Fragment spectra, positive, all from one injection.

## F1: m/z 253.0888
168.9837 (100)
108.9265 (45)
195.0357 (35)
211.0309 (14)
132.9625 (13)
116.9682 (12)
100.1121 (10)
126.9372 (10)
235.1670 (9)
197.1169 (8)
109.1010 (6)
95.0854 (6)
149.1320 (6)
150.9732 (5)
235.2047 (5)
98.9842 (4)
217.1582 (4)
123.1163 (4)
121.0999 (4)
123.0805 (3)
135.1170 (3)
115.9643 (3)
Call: By mass alone: 149.1320 C11H17+, 109.1010 C8H13+, 95.0854 C7H11+. Formula: undetermined. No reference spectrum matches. Eluted at 2055 s.

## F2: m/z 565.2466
509.1841 (100) C25H35O7P2+ loss of C4H8
223.0516 (72) C11H12O3P+
279.1141 (63) C15H20O3P+
565.2473 (61) C29H43O7P2+ precursor
453.1223 (57) C21H27O7P2+
271.2054 (44) C19H27O+
215.1428 (39) C15H19O+
377.0910 (22) C15H23O7P2+
335.1769 (20) C19H28O3P+
159.0803 (16) C11H11O+
397.0594 (12) C17H19O7P2+
241.0619 (9) C11H14O4P+
297.1246 (9) C15H22O4P+
213.1634 (8) C16H21+
193.0410 (7)
243.1738 (7) C17H23O+
147.1166 (4)
321.0282 (3)
175.0153 (3)
205.0408 (3)
Call: Tentative composition C29H43O7P2+. (p = 0.58). Eluted at 2004 s.

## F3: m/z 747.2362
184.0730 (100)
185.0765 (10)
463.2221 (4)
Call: Ranked ion formulas (unconfirmed): C36H40N2NaO14+ (score 0.08, explains 60%). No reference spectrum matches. Eluted at 2080 s.

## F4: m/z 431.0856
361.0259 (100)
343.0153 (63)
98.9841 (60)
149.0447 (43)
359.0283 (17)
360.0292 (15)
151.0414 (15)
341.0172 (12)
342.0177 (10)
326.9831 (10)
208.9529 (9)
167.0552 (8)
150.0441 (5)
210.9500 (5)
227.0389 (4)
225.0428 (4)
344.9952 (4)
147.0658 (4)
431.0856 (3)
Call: Likely metal adduct ion. (p = 0.54). Eluted at 2101 s.

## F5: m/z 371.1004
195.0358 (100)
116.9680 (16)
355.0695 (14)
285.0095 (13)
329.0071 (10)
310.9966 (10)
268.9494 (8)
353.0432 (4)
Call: Likely siloxane background ion. This scan alone may not settle the call. (p = 0.93). Eluted at 2118 s.

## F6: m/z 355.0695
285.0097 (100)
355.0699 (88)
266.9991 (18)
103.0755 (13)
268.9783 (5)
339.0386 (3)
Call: Likely siloxane background ion. (p = 0.95). Eluted at 2078 s.

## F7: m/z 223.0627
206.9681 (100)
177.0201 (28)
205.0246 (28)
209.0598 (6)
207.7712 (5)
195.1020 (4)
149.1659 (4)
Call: Likely siloxane background ion. This scan alone may not settle the call. (p = 0.93). Eluted at 2122 s.

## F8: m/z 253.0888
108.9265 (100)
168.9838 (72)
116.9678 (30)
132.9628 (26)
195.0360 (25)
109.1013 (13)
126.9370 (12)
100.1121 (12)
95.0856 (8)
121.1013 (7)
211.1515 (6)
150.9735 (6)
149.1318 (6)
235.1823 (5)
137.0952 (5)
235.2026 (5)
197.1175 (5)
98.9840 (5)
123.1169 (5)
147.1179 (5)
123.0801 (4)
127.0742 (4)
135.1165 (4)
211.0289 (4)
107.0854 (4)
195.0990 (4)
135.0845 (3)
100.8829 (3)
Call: By mass alone: 149.1318 C11H17+, 121.1013 C9H13+, 109.1013 C8H13+, 95.0856 C7H11+. Formula: undetermined. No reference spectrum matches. Eluted at 2129 s.

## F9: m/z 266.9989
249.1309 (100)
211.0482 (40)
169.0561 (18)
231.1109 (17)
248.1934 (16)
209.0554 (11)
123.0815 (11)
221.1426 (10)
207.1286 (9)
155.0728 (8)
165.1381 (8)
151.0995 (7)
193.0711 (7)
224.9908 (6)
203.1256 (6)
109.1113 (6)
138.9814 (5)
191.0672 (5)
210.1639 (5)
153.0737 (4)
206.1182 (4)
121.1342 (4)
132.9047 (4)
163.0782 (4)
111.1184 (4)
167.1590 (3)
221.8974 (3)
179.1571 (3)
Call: Likely inorganic or metal-containing ion. This scan alone may not settle the call. (p = 0.78). Eluted at 2089 s.

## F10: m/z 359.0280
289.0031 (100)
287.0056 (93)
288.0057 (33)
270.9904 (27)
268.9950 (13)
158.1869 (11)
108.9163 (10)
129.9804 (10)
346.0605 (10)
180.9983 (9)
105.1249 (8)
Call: Ranked ion formulas (unconfirmed): C11H11N4O8S+ (score 0.26, explains 70%). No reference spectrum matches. Eluted at 2098 s.

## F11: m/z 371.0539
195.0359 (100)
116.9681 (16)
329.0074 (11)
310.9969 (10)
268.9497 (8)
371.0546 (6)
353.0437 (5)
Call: Likely metal adduct ion. (p = 0.78). Eluted at 2053 s.

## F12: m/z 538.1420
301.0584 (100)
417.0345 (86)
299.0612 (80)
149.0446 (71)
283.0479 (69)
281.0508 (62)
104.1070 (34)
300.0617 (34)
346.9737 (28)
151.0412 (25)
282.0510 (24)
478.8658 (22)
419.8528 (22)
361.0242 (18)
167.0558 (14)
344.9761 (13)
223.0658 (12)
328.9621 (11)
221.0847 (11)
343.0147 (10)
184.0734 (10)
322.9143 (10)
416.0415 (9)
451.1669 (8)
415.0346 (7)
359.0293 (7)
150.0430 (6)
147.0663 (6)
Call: By mass alone: 147.0663 C7H7N4+, 104.1070 C5H14NO+. Formula: undetermined. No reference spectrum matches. Eluted at 2044 s.

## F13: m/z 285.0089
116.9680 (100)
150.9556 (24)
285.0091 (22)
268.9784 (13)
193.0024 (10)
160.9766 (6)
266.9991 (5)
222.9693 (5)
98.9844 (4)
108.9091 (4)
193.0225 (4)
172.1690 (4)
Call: Likely inorganic or metal-containing ion. (p = 0.80). Eluted at 2106 s.

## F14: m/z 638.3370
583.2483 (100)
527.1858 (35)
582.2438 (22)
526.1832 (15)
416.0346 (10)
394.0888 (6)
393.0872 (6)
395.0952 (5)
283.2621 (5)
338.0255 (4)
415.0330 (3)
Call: Tentative composition C33H54NO7P2+. This ion alone may not settle the call. Some main peaks are unassigned, so the spectrum may be mixed. Eluted at 2060 s.

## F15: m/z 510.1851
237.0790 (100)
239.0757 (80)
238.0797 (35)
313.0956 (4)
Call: Ranked ion formulas (unconfirmed): C26H28N3O8+ (score 0.12, explains 100%). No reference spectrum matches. Eluted at 2090 s.

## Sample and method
Source: Mus musculus
Instrument: LTQ Orbitrap Velos Pro
Method: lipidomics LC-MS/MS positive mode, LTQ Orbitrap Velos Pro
Treatment: mock inoculation (PBS)
Time: 7 days
Material: lung
Title: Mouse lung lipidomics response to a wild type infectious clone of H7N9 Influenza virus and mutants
